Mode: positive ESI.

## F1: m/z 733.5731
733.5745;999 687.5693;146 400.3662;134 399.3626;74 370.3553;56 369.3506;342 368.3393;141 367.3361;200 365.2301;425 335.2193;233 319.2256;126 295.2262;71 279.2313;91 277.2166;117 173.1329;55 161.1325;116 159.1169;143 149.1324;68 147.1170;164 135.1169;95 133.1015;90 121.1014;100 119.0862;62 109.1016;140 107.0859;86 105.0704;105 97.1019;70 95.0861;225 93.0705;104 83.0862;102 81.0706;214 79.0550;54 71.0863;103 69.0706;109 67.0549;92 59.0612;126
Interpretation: Mass differences fit CH2O2 to 687.5693. Formula candidates: C43H77N2O7+ (score 0.56, explains 100%). The first would be C43H76N2O7 as [M+H]+. Under C43H77N2O7+: fragments: 687.5693 C42H75N2O5+, 335.2193 C15H31N2O6+, 277.2166 C18H29O2+, 173.1329 C13H17+, 161.1325 C12H17+, 159.1169 C12H15+, 149.1324 C11H17+, 147.1170 C11H15+, 135.1169 C10H15+, 133.1015 C10H13+, 121.1014 C9H13+, 119.0862 C9H11+, 109.1016 C8H13+, 107.0859 C8H11+, 105.0704 C8H9+, 97.1019 C7H13+, 95.0861 C7H11+, 93.0705 C7H9+, 83.0862 C6H11+, 81.0706 C6H9+, 79.0550 C6H7+, 71.0863 C5H11+, 69.0706 C5H9+, 67.0549 C5H7+, 59.0612 C2H7N2+. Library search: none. Observed at 700 s.

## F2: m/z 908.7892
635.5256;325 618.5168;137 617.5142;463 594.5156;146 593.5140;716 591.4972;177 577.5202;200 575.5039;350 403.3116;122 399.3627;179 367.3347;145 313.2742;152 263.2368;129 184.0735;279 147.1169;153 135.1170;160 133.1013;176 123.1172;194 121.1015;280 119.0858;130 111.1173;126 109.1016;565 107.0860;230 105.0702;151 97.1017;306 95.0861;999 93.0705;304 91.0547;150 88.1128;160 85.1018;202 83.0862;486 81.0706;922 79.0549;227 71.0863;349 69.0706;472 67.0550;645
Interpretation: Tentative composition C55H106NO8+. Observed at 701 s.
Assigned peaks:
67.0550: C5H7+
69.0706: C5H9+
71.0863: C5H11+
79.0549: C6H7+
81.0706: C6H9+
83.0862: C6H11+
85.1018: C6H13+
91.0547: C7H7+
93.0705: C7H9+
95.0861: C7H11+
97.1017: C7H13+
105.0702: C8H9+
107.0860: C8H11+
109.1016: C8H13+
111.1173: C8H15+
119.0858: C9H11+
121.1015: C9H13+
123.1172: C9H15+
133.1013: C10H13+
135.1170: C10H15+
147.1169: C11H15+
263.2368: C18H31O+
313.2742: C19H37O3+
367.3347: C27H43+
399.3627: C28H47O+
575.5039: C37H67O4+
577.5202: C37H69O4+
591.4972: C37H67O5+
593.5140: C37H69O5+
635.5256: C39H71O6+

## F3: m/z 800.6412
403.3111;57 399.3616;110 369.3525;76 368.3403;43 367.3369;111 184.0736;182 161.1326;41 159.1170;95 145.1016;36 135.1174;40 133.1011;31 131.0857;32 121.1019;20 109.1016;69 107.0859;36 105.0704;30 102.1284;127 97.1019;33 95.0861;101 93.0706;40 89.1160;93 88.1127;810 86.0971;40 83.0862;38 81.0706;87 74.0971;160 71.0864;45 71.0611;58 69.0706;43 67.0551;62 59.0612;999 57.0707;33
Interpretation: Low-mass fragments fit 109.1016 C8H13+, 102.1284 C6H16N+, 95.0861 C7H11+, 88.1127 C5H14N+, 81.0706 C6H9+, 74.0971 C4H12N+, 71.0611 C3H7N2+, 67.0551 C5H7+, 59.0612 C2H7N2+. Formula: undetermined. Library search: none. Observed at 699 s.

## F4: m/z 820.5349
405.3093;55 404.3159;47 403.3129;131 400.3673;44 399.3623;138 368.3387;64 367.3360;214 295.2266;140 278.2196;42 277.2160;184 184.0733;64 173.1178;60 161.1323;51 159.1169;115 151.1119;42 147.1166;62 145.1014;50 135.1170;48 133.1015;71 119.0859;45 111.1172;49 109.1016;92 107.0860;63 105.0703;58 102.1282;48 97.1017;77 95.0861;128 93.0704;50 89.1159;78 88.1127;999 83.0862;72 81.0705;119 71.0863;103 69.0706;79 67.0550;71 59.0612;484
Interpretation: Low-mass fragments fit 133.1015 C10H13+, 109.1016 C8H13+, 107.0860 C8H11+, 105.0703 C8H9+, 97.1017 C7H13+, 95.0861 C7H11+, 93.0704 C7H9+, 88.1127 C5H14N+, 83.0862 C6H11+, 81.0705 C6H9+, 71.0863 C5H11+, 69.0706 C5H9+, 67.0550 C5H7+, 59.0612 C2H7N2+. Formula: undetermined. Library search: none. Observed at 698 s.

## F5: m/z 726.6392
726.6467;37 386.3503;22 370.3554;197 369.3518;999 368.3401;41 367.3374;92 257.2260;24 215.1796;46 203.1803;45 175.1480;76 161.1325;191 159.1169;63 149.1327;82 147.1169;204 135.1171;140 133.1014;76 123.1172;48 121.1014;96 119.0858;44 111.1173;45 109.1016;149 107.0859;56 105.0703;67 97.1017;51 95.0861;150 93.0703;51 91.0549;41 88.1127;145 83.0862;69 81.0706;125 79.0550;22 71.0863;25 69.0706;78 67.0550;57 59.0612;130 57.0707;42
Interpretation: Ion C47H84NO4+, likely [M+NH4]+ of C47H80O4; structure open. Likely class: Steroids and steroid derivatives. (p = 0.91). Observed at 697 s.
Assigned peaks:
57.0707: C4H9+
67.0550: C5H7+
69.0706: C5H9+
81.0706: C6H9+
83.0862: C6H11+
91.0549: C7H7+
93.0703: C7H9+
95.0861: C7H11+
97.1017: C7H13+
105.0703: C8H9+
107.0859: C8H11+
109.1016: C8H13+
111.1173: C8H15+
119.0858: C9H11+
121.1014: C9H13+
123.1172: C9H15+
133.1014: C10H13+
135.1171: C10H15+
147.1169: C11H15+
149.1327: C11H17+
159.1169: C12H15+
161.1325: C12H17+
175.1480: C13H19+
203.1803: C15H23+
215.1796: C16H23+
367.3374: C27H43+
369.3518: C27H45+
726.6467: C47H84NO4+ precursor

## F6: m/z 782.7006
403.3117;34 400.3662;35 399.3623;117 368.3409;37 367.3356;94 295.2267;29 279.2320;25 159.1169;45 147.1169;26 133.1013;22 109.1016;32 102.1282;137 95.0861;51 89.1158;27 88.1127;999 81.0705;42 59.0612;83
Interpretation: Low-mass fragments fit 102.1282 C6H16N+, 95.0861 C7H11+, 88.1127 C5H14N+, 59.0612 C2H7N2+. Formula: undetermined. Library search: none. Observed at 697 s.

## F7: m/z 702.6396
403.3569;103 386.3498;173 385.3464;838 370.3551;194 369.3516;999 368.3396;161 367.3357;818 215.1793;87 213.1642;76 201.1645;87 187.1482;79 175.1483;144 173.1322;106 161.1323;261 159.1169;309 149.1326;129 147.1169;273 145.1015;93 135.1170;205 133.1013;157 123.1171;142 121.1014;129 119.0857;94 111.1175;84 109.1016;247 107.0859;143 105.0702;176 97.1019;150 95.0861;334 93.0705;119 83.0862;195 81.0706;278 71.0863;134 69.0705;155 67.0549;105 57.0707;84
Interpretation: Ion C45H84NO4+, likely [M+NH4]+ of C45H80O4; structure open. (p = 0.80). Observed at 697 s.
Assigned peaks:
57.0707: C4H9+
67.0549: C5H7+
69.0705: C5H9+
71.0863: C5H11+
81.0706: C6H9+
83.0862: C6H11+
93.0705: C7H9+
95.0861: C7H11+
97.1019: C7H13+
105.0702: C8H9+
107.0859: C8H11+
109.1016: C8H13+
111.1175: C8H15+
119.0857: C9H11+
121.1014: C9H13+
123.1171: C9H15+
133.1013: C10H13+
135.1170: C10H15+
145.1015: C11H13+
147.1169: C11H15+
149.1326: C11H17+
159.1169: C12H15+
161.1323: C12H17+
173.1322: C13H17+
175.1483: C13H19+
187.1482: C14H19+
201.1645: C15H21+
213.1642: C16H21+
215.1793: C16H23+
367.3357: C27H43+
369.3516: C27H45+
385.3464: C27H45O+
403.3569: C27H47O2+
Structure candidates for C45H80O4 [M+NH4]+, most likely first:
7% CCCCCCCCCCCCCCCCC(O)C(=O)OC1CC(O)CC2=CCC3C4CCC(C(C)CCCC(C)C)C4(C)CCC3C21C
4% CCCCCCCCC(O)C(O)CCCCCCCC(=O)OC1CCC2(C)C(=CCC3C2CCC2(C)C(C(C)CCCC(C)C)CCC32)C1
3% CCCCCCCCC=CCCCCCCCC(=O)OC1CCC2(C)C3CCC4(C)C(C(C)CCCC(C)C)CCC4C3CCC2(OO)C1 (in silico)
86% something else

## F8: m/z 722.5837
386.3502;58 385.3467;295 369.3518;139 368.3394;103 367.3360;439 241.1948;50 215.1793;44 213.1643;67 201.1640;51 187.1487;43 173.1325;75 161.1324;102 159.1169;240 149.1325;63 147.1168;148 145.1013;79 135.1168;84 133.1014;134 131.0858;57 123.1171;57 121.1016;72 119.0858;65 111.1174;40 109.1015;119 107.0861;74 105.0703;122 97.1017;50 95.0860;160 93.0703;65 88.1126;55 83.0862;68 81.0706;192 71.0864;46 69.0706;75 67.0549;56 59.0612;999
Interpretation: Low-mass fragments fit 133.1014 C10H13+, 131.0858 C10H11+, 123.1171 C9H15+, 121.1016 C9H13+, 119.0858 C9H11+, 109.1015 C8H13+, 107.0861 C8H11+, 105.0703 C8H9+, 97.1017 C7H13+, 95.0860 C7H11+, 93.0703 C7H9+, 88.1126 C5H14N+, 83.0862 C6H11+, 81.0706 C6H9+, 69.0706 C5H9+, 67.0549 C5H7+, 59.0612 C2H7N2+. Formula: undetermined. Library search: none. Observed at 696 s.

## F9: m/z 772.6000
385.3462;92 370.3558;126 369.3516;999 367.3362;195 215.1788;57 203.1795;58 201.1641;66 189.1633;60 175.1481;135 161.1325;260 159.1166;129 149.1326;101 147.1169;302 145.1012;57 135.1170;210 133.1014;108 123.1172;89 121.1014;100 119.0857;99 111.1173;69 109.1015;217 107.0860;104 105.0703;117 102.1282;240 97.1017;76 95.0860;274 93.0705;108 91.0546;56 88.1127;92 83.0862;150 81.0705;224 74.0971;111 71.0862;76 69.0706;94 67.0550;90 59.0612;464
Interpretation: Tentative composition C49H83KNO3+. Another ion of the same compound would help confirm this. (p = 0.77). Observed at 700 s.
Assigned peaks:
67.0550: C5H7+
69.0706: C5H9+
71.0862: C5H11+
74.0971: C4H12N+
81.0705: C6H9+
83.0862: C6H11+
88.1127: C5H14N+
91.0546: C7H7+
93.0705: C7H9+
95.0860: C7H11+
97.1017: C7H13+
102.1282: C6H16N+
105.0703: C8H9+
107.0860: C8H11+
109.1015: C8H13+
111.1173: C8H15+
119.0857: C9H11+
121.1014: C9H13+
123.1172: C9H15+
133.1014: C10H13+
135.1170: C10H15+
145.1012: C11H13+
147.1169: C11H15+
149.1326: C11H17+
159.1166: C12H15+
161.1325: C12H17+
175.1481: C13H19+
189.1633: C14H21+
201.1641: C15H21+
203.1795: C15H23+
215.1788: C16H23+
367.3362: C27H43+
369.3516: C27H45+
385.3462: C27H45O+

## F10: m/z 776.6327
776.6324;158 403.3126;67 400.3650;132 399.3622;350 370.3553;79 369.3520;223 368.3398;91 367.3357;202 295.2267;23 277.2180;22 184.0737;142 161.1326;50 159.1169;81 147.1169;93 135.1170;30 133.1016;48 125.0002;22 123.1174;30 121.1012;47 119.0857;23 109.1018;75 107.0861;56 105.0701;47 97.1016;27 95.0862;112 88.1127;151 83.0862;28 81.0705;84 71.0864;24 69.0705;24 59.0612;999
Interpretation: Low-mass fragments fit 109.1018 C8H13+, 107.0861 C8H11+, 95.0862 C7H11+, 88.1127 C5H14N+, 81.0705 C6H9+, 59.0612 C2H7N2+. Formula: undetermined. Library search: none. Observed at 698 s.

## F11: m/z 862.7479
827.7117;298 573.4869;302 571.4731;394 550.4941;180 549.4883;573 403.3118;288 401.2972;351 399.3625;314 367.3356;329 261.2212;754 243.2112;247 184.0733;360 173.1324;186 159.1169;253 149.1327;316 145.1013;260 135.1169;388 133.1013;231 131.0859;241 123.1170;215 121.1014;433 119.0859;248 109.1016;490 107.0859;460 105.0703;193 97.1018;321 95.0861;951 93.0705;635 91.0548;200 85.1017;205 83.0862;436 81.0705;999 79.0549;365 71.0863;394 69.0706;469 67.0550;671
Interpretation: Mass differences fit H2O + NH3 to 827.7117. Low-mass fragments fit 149.1327 C11H17+, 131.0859 C10H11+, 123.1170 C9H15+, 121.1014 C9H13+, 119.0859 C9H11+, 109.1016 C8H13+, 107.0859 C8H11+, 105.0703 C8H9+, 97.1018 C7H13+, 95.0861 C7H11+, 93.0705 C7H9+, 91.0548 C7H7+, 85.1017 C6H13+, 83.0862 C6H11+, 81.0705 C6H9+, 79.0549 C6H7+, 71.0863 C5H11+, 69.0706 C5H9+, 67.0550 C5H7+. Formula: undetermined. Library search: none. Observed at 699 s.

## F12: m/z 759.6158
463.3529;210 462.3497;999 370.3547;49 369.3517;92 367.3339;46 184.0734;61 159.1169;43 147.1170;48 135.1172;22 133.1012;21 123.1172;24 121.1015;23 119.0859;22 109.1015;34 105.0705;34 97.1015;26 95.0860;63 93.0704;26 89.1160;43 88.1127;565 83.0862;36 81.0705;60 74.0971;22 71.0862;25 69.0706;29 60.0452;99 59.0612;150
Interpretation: Low-mass fragments fit 95.0860 C7H11+, 88.1127 C5H14N+, 81.0705 C6H9+, 60.0452 C2H6NO+, 59.0612 C2H7N2+. Formula: undetermined. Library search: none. Observed at 699 s.

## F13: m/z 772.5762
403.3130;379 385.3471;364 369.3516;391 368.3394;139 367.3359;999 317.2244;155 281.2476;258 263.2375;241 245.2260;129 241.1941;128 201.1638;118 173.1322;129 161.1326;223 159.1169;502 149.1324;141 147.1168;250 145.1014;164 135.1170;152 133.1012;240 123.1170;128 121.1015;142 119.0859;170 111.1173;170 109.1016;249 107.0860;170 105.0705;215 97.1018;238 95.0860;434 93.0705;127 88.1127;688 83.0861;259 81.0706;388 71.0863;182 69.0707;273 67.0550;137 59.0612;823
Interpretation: Low-mass fragments fit 145.1014 C11H13+, 123.1170 C9H15+, 121.1015 C9H13+, 119.0859 C9H11+, 111.1173 C8H15+, 109.1016 C8H13+, 107.0860 C8H11+, 105.0705 C8H9+, 97.1018 C7H13+, 95.0860 C7H11+, 93.0705 C7H9+, 88.1127 C5H14N+, 83.0861 C6H11+, 81.0706 C6H9+, 71.0863 C5H11+, 69.0707 C5H9+, 67.0550 C5H7+, 59.0612 C2H7N2+. Formula: undetermined. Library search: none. Observed at 696 s.

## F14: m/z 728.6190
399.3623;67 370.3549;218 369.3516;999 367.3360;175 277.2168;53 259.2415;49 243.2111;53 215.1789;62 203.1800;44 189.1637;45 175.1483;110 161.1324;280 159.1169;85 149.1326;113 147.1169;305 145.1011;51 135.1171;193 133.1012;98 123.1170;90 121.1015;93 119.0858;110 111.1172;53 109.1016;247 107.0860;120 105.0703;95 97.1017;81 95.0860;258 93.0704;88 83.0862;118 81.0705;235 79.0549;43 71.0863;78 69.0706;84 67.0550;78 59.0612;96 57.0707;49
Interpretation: Ion C46H82NO5+, likely [M+NH4]+ of C46H78O5; structure open. Likely class: Steroids and steroid derivatives. (p = 0.77). Observed at 696 s.
Assigned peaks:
57.0707: C4H9+
67.0550: C5H7+
69.0706: C5H9+
71.0863: C5H11+
79.0549: C6H7+
81.0705: C6H9+
83.0862: C6H11+
93.0704: C7H9+
95.0860: C7H11+
97.1017: C7H13+
105.0703: C8H9+
107.0860: C8H11+
109.1016: C8H13+
111.1172: C8H15+
119.0858: C9H11+
121.1015: C9H13+
123.1170: C9H15+
133.1012: C10H13+
135.1171: C10H15+
145.1011: C11H13+
147.1169: C11H15+
149.1326: C11H17+
159.1169: C12H15+
161.1324: C12H17+
175.1483: C13H19+
189.1637: C14H21+
203.1800: C15H23+
215.1789: C16H23+
243.2111: C18H27+
259.2415: C19H31+
277.2168: C18H29O2+
367.3360: C27H43+
369.3516: C27H45+
399.3623: C28H47O+

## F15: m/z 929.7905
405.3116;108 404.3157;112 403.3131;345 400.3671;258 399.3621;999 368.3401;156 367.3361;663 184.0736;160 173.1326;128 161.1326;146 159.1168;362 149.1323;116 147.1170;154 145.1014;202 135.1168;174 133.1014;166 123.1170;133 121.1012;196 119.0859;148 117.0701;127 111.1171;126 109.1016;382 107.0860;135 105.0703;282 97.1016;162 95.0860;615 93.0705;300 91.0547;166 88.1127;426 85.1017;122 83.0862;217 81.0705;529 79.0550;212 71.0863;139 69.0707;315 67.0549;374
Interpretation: Tentative composition C57H105N2O7+. Another ion of the same compound would help confirm this. (p = 0.89). Observed at 700 s.
Assigned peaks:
67.0549: C5H7+
69.0707: C5H9+
71.0863: C5H11+
79.0550: C6H7+
81.0705: C6H9+
83.0862: C6H11+
85.1017: C6H13+
88.1127: C5H14N+
91.0547: C7H7+
93.0705: C7H9+
95.0860: C7H11+
97.1016: C7H13+
105.0703: C8H9+
107.0860: C8H11+
109.1016: C8H13+
111.1171: C8H15+
117.0701: C9H9+
119.0859: C9H11+
121.1012: C9H13+
123.1170: C9H15+
133.1014: C10H13+
135.1168: C10H15+
145.1014: C11H13+
147.1170: C11H15+
149.1323: C11H17+
159.1168: C12H15+
161.1326: C12H17+
173.1326: C13H17+
403.3131: C28H39N2+
405.3116: C24H41N2O3+

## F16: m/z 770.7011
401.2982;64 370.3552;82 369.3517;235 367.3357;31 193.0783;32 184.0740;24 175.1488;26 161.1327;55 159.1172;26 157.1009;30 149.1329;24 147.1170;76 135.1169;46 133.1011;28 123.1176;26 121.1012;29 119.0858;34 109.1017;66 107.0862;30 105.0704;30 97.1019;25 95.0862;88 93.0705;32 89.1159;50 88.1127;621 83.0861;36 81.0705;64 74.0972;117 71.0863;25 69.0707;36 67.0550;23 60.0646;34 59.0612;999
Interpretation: Low-mass fragments fit 109.1017 C8H13+, 95.0862 C7H11+, 88.1127 C5H14N+, 81.0705 C6H9+, 74.0972 C4H12N+, 59.0612 C2H7N2+. Formula: undetermined. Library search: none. Observed at 695 s.

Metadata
Organism: Homo sapiens
Extract: chloroform/methanol (2:1)
Material: plasma
Project: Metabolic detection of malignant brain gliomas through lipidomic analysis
Keywords: Malignant brain gliomas, Lipidomics
